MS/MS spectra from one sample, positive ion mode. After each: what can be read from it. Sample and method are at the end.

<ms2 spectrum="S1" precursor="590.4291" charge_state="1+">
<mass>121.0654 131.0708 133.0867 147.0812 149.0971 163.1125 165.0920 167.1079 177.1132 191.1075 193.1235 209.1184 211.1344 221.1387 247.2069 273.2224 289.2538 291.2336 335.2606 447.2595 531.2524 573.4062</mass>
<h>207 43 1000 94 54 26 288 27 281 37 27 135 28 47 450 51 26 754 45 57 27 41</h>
<label>"C8H9O+" "C6H11O3+" "" "C10H11O+" "C10H13O+" "" "C10H13O2+" "" "" "" "" "C12H17O3+" "" "" "C17H27O+" "C19H29O+" "" "C19H31O2+" "" "" "" ""</label>
</ms2>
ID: [M+NH4]+ of C31H56O9; a weak lead is CCCCCCCCCc1ccc(OCCOCCOCCOCCOCCOCCOCCOCCO)cc1 or something close to it. Class: Phenol ethers. Confidence 0.52. Observed at 6.7 min.
Structure candidates for C31H56O9 [M+NH4]+, most likely first: CCCCCCCCCc1ccc(OCCOCCOCCOCCOCCOCCOCCOCCO)cc1: 40%; CCCCCCC(C)(C)c1ccc(OCCOCCOCCOCCOCCOCCOCCOCCO)cc1: 8%; CCCCC(CCCC)c1ccc(OCCOCCOCCOCCOCCOCCOCCOCCO)cc1: 4%; CCC(C)CCC(CC)c1ccc(OCCOCCOCCOCCOCCOCCOCCOCCO)cc1: 4%; other: 44%

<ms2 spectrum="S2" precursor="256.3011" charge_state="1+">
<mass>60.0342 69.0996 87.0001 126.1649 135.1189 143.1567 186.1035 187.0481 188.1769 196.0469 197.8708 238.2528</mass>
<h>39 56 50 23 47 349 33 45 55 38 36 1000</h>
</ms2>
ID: Best ion formula, uncertain: C17H38N+. A better scan would help confirm this. Much of the strong signal is not assigned to this ion. Observed at 7.1 min.

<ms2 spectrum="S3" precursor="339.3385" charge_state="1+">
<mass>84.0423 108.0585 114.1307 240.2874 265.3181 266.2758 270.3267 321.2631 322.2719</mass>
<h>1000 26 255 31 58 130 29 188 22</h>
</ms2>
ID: The ion is C21H43N2O+. A better scan would help confirm this. Much of the strong signal is not assigned to this ion. Observed at 6.8 min.

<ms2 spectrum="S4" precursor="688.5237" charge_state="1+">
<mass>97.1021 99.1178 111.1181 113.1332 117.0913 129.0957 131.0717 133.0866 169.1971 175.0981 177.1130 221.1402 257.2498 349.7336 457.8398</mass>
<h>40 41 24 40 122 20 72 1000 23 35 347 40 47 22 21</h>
<label>"C7H13+" "C7H15+" "" "" "C6H13O2+" "" "C6H11O3+" "C6H13O3+" "" "" "C8H17O4+" "C10H21O5+" "" "" ""</label>
</ms2>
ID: [M+NH4]+ of C34H70O12; a weak lead is CCCCCCCCCCCCOCCOCCOCCOCCOCCOCCOCCOCCOCCOCCOCCO or something close to it. Class: Organooxygen compounds. Confidence 0.69. Observed at 7.1 min.
Structure candidates for C34H70O12 [M+NH4]+, most likely first: CCCCCCCCCCCCOCCOCCOCCOCCOCCOCCOCCOCCOCCOCCOCCO: 69%; other: 31%

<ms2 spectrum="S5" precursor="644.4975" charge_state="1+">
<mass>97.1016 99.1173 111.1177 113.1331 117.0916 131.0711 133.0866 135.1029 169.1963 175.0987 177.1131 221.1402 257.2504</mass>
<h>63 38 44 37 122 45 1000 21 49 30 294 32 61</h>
<label>"C7H13+" "" "C8H15+" "" "C6H13O2+" "C6H11O3+" "C6H13O3+" "" "C12H25+" "" "C8H17O4+" "" ""</label>
</ms2>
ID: [M+NH4]+ of C32H66O11; a weak lead is CCCCCCCCCCCCOCCOCCOCCOCCOCCOCCOCCOCCOCCOCCO or something close to it. Class: Organooxygen compounds. Confidence 0.70. Observed at 7.2 min.
Structure candidates for C32H66O11 [M+NH4]+, most likely first: CCCCCCCCCCCCOCCOCCOCCOCCOCCOCCOCCOCCOCCOCCO: 70%; other: 30%

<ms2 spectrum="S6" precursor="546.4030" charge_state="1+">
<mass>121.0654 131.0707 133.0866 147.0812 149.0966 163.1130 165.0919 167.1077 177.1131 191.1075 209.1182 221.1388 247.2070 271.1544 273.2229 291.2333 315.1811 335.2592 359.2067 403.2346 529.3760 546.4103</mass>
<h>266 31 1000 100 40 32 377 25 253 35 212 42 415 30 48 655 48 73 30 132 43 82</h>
<label>"C8H9O+" "" "" "C10H11O+" "C10H13O+" "" "C10H13O2+" "" "" "" "C12H17O3+" "" "C17H27O+" "" "C19H29O+" "C19H31O2+" "C16H27O6+" "" "" "C20H35O8+" "C29H53O8+ (loss of NH3)" ""</label>
</ms2>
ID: [M+NH4]+ of C29H52O8; a weak lead is CCCCCCCCCc1ccc(OCCOCCOCCOCCOCCOCCOCCO)cc1 or something close to it. Confidence 0.51. Observed at 6.8 min.
Structure candidates for C29H52O8 [M+NH4]+, most likely first: CCCCCCCCCc1ccc(OCCOCCOCCOCCOCCOCCOCCO)cc1: 21%; CCCCCCC(C)(C)c1ccc(OCCOCCOCCOCCOCCOCCOCCO)cc1: 17%; other: 62%

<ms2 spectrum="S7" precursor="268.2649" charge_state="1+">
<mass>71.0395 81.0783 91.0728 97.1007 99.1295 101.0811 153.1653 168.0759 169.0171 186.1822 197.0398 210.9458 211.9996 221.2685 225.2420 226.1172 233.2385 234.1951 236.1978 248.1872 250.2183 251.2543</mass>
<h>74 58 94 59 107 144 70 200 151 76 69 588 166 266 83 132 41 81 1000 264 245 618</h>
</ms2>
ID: Best ion formula, uncertain: C17H34NO+. A better scan would help confirm this. Much of the strong signal is not assigned to this ion. Observed at 6.6 min.

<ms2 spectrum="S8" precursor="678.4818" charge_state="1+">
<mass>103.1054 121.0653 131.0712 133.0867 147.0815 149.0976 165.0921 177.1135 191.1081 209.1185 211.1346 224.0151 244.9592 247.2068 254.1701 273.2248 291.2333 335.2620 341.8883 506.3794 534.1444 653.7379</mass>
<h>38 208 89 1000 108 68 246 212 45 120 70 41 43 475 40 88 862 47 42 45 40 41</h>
<label>"" "C8H9O+" "C6H11O3+" "C6H13O3+" "C10H11O+" "C10H13O+" "C10H13O2+" "C8H17O4+" "C12H15O2+" "C12H17O3+" "C12H19O3+" "" "" "C17H27O+" "" "" "C19H31O2+" "" "" "" "" ""</label>
</ms2>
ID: [M+NH4]+ of C35H64O11; a weak lead is CCCCCCCCCc1ccc(OCCOCCOCCOCCOCCOCCOCCOCCOCCOCCO)cc1 or something close to it. Confidence 0.52. Observed at 6.9 min.
Structure candidates for C35H64O11 [M+NH4]+, most likely first: CCCCCCCCCc1ccc(OCCOCCOCCOCCOCCOCCOCCOCCOCCOCCO)cc1: 34%; CC(C)CC(C)CC(C)c1ccc(OCCOCCOCCOCCOCCOCCOCCOCCOCCOCCO)cc1: 6%; CCC(C)CCC(CC)c1ccc(OCCOCCOCCOCCOCCOCCOCCOCCOCCOCCO)cc1: 6%; CCCCCCC(C)(C)c1ccc(OCCOCCOCCOCCOCCOCCOCCOCCOCCOCCO)cc1: 4%; CC(C)CCCCCCc1ccc(OCCOCCOCCOCCOCCOCCOCCOCCOCCOCCO)cc1: 3%; other: 47%

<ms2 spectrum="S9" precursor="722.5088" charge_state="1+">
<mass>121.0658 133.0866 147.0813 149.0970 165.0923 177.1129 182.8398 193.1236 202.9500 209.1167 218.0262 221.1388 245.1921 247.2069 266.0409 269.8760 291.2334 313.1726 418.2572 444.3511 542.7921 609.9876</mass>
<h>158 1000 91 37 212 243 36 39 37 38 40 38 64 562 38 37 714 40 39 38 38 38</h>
<label>"C8H9O+" "C6H13O3+" "C10H11O+" "" "C10H13O2+" "C8H17O4+" "" "" "" "" "" "" "C17H25O+" "C17H27O+" "" "" "C19H31O2+" "" "" "" "" ""</label>
</ms2>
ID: [M+NH4]+ of C37H68O12; a weak lead is CCCCCCCCCc1ccc(OCCOCCOCCOCCOCCOCCOCCOCCOCCOCCOCCO)cc1 or something close to it. Confidence 0.52. Observed at 6.4 min.
Structure candidates for C37H68O12 [M+NH4]+, most likely first: CCCCCCCCCc1ccc(OCCOCCOCCOCCOCCOCCOCCOCCOCCOCCOCCO)cc1: 39%; CCCCCCC(C)(C)c1ccc(OCCOCCOCCOCCOCCOCCOCCOCCOCCOCCOCCO)cc1: 5%; CCC(C)CCC(CC)c1ccc(OCCOCCOCCOCCOCCOCCOCCOCCOCCOCCOCCO)cc1: 5%; CCCCCC(C)(CC)c1ccc(OCCOCCOCCOCCOCCOCCOCCOCCOCCOCCOCCO)cc1: 4%; other: 47%

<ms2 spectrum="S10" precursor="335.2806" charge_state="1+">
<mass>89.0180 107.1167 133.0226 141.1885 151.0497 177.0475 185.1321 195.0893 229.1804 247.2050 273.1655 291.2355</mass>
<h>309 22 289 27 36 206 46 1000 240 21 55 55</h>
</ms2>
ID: The ion is C18H39O5+. A better scan would help confirm this. Much of the strong signal is not assigned to this ion. Observed at 6.5 min.

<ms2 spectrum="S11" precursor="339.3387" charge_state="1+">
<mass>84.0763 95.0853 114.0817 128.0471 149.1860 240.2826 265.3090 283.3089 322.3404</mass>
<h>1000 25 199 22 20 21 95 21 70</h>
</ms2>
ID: Best ion formula, uncertain: C21H43N2O+. A better scan would help confirm this. Much of the strong signal is not assigned to this ion. Observed at 7.2 min.

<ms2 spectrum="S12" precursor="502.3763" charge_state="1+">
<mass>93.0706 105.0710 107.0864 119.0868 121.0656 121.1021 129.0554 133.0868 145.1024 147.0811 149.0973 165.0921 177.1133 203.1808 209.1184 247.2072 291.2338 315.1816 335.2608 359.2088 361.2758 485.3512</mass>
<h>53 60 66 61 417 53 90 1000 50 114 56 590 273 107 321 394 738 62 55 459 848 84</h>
<label>"C7H9+" "C8H9+" "C8H11+" "C9H11+" "C8H9O+" "C9H13+" "C6H9O3+" "" "C11H13+" "C10H11O+" "C10H13O+" "C10H13O2+" "" "C15H23+" "C12H17O3+" "C17H27O+" "" "C16H27O6+" "" "C18H31O7+" "" ""</label>
</ms2>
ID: [M+NH4]+ of C27H48O7; a weak lead is CCCCCCCCCc1ccc(OCCOCCOCCOCCOCCOCCO)cc1 or something close to it. Confidence 0.51. Observed at 6.8 min.
Structure candidates for C27H48O7 [M+NH4]+, most likely first: CCCCCCCCCc1ccc(OCCOCCOCCOCCOCCOCCO)cc1: 21%; CCCCCCC(C)(C)c1ccc(OCCOCCOCCOCCOCCOCCO)cc1: 9%; other: 70%

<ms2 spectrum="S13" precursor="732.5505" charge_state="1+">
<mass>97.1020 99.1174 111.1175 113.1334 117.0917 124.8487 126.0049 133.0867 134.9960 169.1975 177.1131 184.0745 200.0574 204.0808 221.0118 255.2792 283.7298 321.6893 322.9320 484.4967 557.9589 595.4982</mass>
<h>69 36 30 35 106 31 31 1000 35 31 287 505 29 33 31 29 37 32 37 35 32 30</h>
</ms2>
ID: Low-mass fragments fit 133.0867 C6H13O3+, 117.0917 C6H13O2+, 97.1020 C7H13+. Observed at 7.0 min.

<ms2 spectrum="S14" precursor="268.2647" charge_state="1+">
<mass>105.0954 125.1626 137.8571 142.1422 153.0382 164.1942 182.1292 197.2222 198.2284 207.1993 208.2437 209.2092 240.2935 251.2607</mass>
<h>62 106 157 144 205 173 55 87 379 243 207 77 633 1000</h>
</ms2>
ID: Best ion formula, uncertain: C17H34NO+. Much of the strong signal is not assigned to this ion. Observed at 6.9 min.

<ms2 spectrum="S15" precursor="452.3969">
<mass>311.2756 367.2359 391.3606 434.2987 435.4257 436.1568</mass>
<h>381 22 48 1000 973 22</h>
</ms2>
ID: The ion is C24H54NO6+. A better scan would help confirm this. Much of the strong signal is not assigned to this ion. Observed at 6.9 min.

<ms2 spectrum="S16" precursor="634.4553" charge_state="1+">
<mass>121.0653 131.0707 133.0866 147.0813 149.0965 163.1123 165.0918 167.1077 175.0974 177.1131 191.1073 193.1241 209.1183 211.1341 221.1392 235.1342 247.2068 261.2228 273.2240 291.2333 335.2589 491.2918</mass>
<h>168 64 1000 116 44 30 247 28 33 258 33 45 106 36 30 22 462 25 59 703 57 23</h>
<label>"C8H9O+" "C6H11O3+" "C6H13O3+" "C10H11O+" "C10H13O+" "" "C10H13O2+" "" "" "C8H17O4+" "" "C12H17O2+" "C12H17O3+" "" "" "" "C17H27O+" "" "" "C19H31O2+" "C21H35O3+" ""</label>
</ms2>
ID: [M+NH4]+ of C33H60O10; best candidate, uncertain: Nonoxynol-9, CCCCCCCCCc1ccc(OCCOCCOCCOCCOCCOCCOCCOCCOCCO)cc1. Confidence 0.52. Observed at 6.7 min.
Structure candidates for C33H60O10 [M+NH4]+, most likely first: Nonoxynol-9, CCCCCCCCCc1ccc(OCCOCCOCCOCCOCCOCCOCCOCCOCCO)cc1: 52%; CCC(C)CCC(CC)c1ccc(OCCOCCOCCOCCOCCOCCOCCOCCOCCO)cc1: 7%; CCC(C)CC(C)(CC)c1ccc(OCCOCCOCCOCCOCCOCCOCCOCCOCCO)cc1: 6%; CCCCCCC(C)(C)c1ccc(OCCOCCOCCOCCOCCOCCOCCOCCOCCO)cc1: 5%; other: 30%

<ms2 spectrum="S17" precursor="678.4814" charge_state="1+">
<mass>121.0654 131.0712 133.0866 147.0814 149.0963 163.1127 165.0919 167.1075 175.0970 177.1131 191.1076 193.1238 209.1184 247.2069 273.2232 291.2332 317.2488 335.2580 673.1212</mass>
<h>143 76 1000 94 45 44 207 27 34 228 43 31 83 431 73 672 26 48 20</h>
<label>"C8H9O+" "C6H11O3+" "C6H13O3+" "C10H11O+" "C10H13O+" "C11H15O+" "C10H13O2+" "" "" "C8H17O4+" "C12H15O2+" "" "C12H17O3+" "C17H27O+" "C19H29O+" "C19H31O2+" "" "" ""</label>
</ms2>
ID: [M+NH4]+ of C35H64O11; a weak lead is CCCCCCCCCc1ccc(OCCOCCOCCOCCOCCOCCOCCOCCOCCOCCO)cc1 or something close to it. Confidence 0.53. Observed at 6.6 min.
Structure candidates for C35H64O11 [M+NH4]+, most likely first: CCCCCCCCCc1ccc(OCCOCCOCCOCCOCCOCCOCCOCCOCCOCCO)cc1: 34%; CC(C)CC(C)CC(C)c1ccc(OCCOCCOCCOCCOCCOCCOCCOCCOCCOCCO)cc1: 6%; CCC(C)CCC(CC)c1ccc(OCCOCCOCCOCCOCCOCCOCCOCCOCCOCCO)cc1: 6%; CCCCCCC(C)(C)c1ccc(OCCOCCOCCOCCOCCOCCOCCOCCOCCOCCO)cc1: 4%; CC(C)CCCCCCc1ccc(OCCOCCOCCOCCOCCOCCOCCOCCOCCOCCO)cc1: 3%; other: 47%

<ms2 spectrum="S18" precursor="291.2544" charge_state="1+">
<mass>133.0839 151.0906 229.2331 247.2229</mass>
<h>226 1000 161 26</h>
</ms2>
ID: The ion is C16H35O4+. A better scan would help confirm this. Much of the strong signal is not assigned to this ion. Observed at 6.6 min.

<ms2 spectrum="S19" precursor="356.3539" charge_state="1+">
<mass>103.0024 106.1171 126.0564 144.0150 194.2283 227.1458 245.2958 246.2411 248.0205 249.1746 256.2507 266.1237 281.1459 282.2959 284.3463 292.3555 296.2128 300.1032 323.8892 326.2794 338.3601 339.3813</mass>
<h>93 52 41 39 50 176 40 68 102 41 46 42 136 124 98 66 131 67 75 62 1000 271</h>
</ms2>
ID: Best ion formula, uncertain: C22H46NO2+. Much of the strong signal is not assigned to this ion. Observed at 6.8 min.

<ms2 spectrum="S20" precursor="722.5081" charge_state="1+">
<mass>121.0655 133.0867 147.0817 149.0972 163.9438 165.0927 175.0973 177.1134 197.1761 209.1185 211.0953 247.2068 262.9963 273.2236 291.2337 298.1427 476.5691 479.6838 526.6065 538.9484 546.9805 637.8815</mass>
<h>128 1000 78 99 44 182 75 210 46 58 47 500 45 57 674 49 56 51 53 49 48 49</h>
<label>"C8H9O+" "C6H13O3+" "C10H11O+" "C10H13O+" "" "C10H13O2+" "C8H15O4+" "C8H17O4+" "" "C12H17O3+" "" "C17H27O+" "" "" "C19H31O2+" "" "" "" "" "" "" ""</label>
</ms2>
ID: [M+NH4]+ of C37H68O12; a weak lead is CCCCCCCCCc1ccc(OCCOCCOCCOCCOCCOCCOCCOCCOCCOCCOCCO)cc1 or something close to it. Confidence 0.52. Observed at 6.9 min.
Structure candidates for C37H68O12 [M+NH4]+, most likely first: CCCCCCCCCc1ccc(OCCOCCOCCOCCOCCOCCOCCOCCOCCOCCOCCO)cc1: 39%; CCCCCCC(C)(C)c1ccc(OCCOCCOCCOCCOCCOCCOCCOCCOCCOCCOCCO)cc1: 5%; CCC(C)CCC(CC)c1ccc(OCCOCCOCCOCCOCCOCCOCCOCCOCCOCCOCCO)cc1: 5%; CCCCCC(C)(CC)c1ccc(OCCOCCOCCOCCOCCOCCOCCOCCOCCOCCOCCO)cc1: 4%; other: 47%

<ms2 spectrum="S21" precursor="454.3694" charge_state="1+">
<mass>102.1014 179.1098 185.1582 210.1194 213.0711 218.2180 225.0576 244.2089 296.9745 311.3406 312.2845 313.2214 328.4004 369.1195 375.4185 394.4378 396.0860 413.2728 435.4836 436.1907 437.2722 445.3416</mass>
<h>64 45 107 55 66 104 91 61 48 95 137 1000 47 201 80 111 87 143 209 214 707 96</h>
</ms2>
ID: Best ion formula, uncertain: C30H48NO2+. A better scan would help confirm this. Much of the strong signal is not assigned to this ion. Observed at 6.6 min.

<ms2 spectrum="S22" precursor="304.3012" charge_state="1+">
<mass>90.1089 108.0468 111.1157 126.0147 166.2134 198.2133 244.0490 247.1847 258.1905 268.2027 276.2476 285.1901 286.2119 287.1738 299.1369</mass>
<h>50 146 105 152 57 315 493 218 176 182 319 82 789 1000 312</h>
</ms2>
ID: Best ion formula, uncertain: C21H38N+. A better scan would help confirm this. Much of the strong signal is not assigned to this ion. Observed at 6.5 min.

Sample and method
Organism: Homo sapiens
MS platform: LTQ Orbitrap Velos
Run details: time: 48 h; treatment: viral protein NSP6 plasmid; material: cells; strain: HEK293T
Study: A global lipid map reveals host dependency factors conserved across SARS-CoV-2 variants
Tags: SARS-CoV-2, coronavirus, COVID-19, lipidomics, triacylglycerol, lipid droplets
